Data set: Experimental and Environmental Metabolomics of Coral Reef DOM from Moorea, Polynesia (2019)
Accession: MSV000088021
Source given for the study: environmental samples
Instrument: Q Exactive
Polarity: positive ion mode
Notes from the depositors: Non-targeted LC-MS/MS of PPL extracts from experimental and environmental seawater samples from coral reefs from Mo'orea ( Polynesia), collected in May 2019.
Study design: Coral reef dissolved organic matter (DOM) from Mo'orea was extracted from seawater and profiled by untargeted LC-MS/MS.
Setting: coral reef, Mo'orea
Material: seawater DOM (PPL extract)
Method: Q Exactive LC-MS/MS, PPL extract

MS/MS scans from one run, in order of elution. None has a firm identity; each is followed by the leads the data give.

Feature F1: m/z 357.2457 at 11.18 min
{"ions": [[293.1936, 100, "C18H29OS+ loss of C2H8O2"], [325.2197, 53, "C19H33O2S+ loss of CH4O"], [167.0890, 42, "C10H15S+"], [155.0889, 34, "C9H15S+"], [111.0263, 25, "C6H7S+"], [87.0264, 24, "C4H7S+"], [97.0107, 23, "C5H5S+"], [95.0855, 23, "C7H11+"], [93.0699, 18, "C7H9+"], [81.0701, 18, "C6H9+"], [157.1044, 16, "C9H17S+"], [121.1012, 16, "C9H13+"], [181.1043, 13, "C11H17S+"], [79.0545, 13, "C6H7+"], [107.0855, 12, "C8H11+"], [291.2320, 11, "C19H31O2+ loss of CH6OS"], [237.1303, 10], [183.1201, 9, "C11H19S+"], [161.1327, 8, "C12H17+"], [133.1012, 8, "C10H13+"], [85.0107, 8, "C4H5S+"], [105.0700, 8, "C8H9+"], [135.1172, 8, "C10H15+"], [109.1013, 8, "C8H13+"], [187.1154, 7, "C10H19OS+"], [169.1042, 7, "C10H17S+"], [119.0854, 7, "C9H11+"], [147.1167, 7, "C11H15+"]]}
Best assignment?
Best ion formula, uncertain: C20H37O3S+. Estimated probability 0.56.

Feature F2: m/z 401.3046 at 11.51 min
{"ions": [[201.1123, 100], [111.0441, 79, "C6H7O2+"], [129.0547, 77, "C6H9O3+"], [147.0652, 42], [183.1020, 38, "C10H15O3+"], [101.0598, 36, "C5H9O2+"], [83.0494, 11, "C5H7O+"], [255.1589, 8], [95.0857, 7, "C7H11+"], [81.0702, 7, "C6H9+"], [245.2272, 5, "C18H29+"], [83.0857, 5, "C6H11+"], [119.0856, 5, "C9H11+"], [329.1604, 5], [97.1012, 4, "C7H13+"], [123.1169, 4, "C9H15+"], [109.1014, 4, "C8H13+"], [133.1014, 4, "C10H13+"]]}
Which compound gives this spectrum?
Best ion formula, uncertain: C26H41O3+. Estimated probability 0.65.
Possible structures (probability): Inecalcitol, CC(CC#CC(C)(C)O)C1CCC2C(=CC=C3CC(O)CC(O)C3)CCCC21C as [M+H]+ (23%); Maxacalcitol, C=C1C(=CC=C2CCCC3(C)C2CCC3C(C)OCCC(C)(C)O)CC(O)CC1O as [M+H-H2O]+ (6%); other (71%)

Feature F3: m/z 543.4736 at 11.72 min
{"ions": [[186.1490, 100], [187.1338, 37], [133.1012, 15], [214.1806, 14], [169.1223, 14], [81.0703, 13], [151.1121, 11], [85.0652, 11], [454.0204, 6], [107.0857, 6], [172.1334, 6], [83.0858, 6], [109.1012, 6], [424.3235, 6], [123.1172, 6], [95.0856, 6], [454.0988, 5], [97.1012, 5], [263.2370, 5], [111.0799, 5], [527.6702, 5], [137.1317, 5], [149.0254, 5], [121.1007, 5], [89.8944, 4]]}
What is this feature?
Low-mass fragments fit 172.1334 C9H18NO2+, 169.1223 C10H17O2+, 151.1121 C10H15O+, 133.1012 C10H13+, 123.1172 C9H15+, 109.1012 C8H13+, 107.0857 C8H11+, 97.1012 C7H13+, 95.0856 C7H11+, 85.0652 C5H9O+, 83.0858 C6H11+, 81.0703 C6H9+.

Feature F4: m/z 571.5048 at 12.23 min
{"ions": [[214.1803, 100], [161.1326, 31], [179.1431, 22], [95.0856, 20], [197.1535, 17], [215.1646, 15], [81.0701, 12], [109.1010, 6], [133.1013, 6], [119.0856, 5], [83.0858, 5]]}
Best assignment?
Ranked ion formulas (unconfirmed): C33H67N2O5+ (score 0.81, explains 100%). Assuming C33H67N2O5+: fragment formulas: 215.1646 C12H23O3+, 214.1803 C12H24NO2+, 197.1535 C12H21O2+, 179.1431 C12H19O+, 161.1326 C12H17+, 133.1013 C10H13+, 119.0856 C9H11+, 109.1010 C8H13+, 95.0856 C7H11+, 83.0858 C6H11+, 81.0701 C6H9+.

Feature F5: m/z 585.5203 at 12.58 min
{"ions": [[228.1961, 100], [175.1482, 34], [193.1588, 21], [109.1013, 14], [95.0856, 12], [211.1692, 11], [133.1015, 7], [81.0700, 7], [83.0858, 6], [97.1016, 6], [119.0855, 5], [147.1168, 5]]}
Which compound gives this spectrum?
Ranked ion formulas (unconfirmed): C34H69N2O5+ (score 0.81, explains 97%). Assuming C34H69N2O5+: assigned ions: 228.1961 C13H26NO2+, 211.1692 C13H23O2+, 193.1588 C13H21O+, 175.1482 C13H19+, 147.1168 C11H15+, 133.1015 C10H13+, 119.0855 C9H11+, 109.1013 C8H13+, 97.1016 C7H13+, 95.0856 C7H11+, 83.0858 C6H11+, 81.0700 C6H9+.

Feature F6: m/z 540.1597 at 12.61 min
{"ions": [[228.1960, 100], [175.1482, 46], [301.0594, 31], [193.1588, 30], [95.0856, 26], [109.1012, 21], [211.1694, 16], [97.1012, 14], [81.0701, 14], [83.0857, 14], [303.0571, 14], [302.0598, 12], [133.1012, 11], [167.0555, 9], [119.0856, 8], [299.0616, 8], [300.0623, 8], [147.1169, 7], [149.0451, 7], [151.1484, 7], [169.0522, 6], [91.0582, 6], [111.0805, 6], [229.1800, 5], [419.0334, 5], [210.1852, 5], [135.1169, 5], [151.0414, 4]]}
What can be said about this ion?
Low-mass fragments fit 151.1484 C11H19+, 147.1169 C11H15+, 133.1012 C10H13+, 119.0856 C9H11+, 111.0805 C7H11O+, 109.1012 C8H13+, 97.1012 C7H13+, 95.0856 C7H11+, 83.0857 C6H11+, 81.0701 C6H9+.

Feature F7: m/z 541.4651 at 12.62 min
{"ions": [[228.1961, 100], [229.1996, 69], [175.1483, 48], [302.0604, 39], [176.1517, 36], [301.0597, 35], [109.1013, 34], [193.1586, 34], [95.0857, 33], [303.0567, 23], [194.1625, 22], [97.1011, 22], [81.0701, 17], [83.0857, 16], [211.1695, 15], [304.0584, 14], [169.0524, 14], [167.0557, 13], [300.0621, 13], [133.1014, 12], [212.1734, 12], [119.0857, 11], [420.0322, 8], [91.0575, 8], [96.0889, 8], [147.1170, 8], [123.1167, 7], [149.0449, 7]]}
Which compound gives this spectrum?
Low-mass fragments fit 149.0449 C5H9O5+, 147.1170 C11H15+, 133.1014 C10H13+, 123.1167 C9H15+, 119.0857 C9H11+, 109.1013 C8H13+, 97.1011 C7H13+, 95.0857 C7H11+, 83.0857 C6H11+, 81.0701 C6H9+.
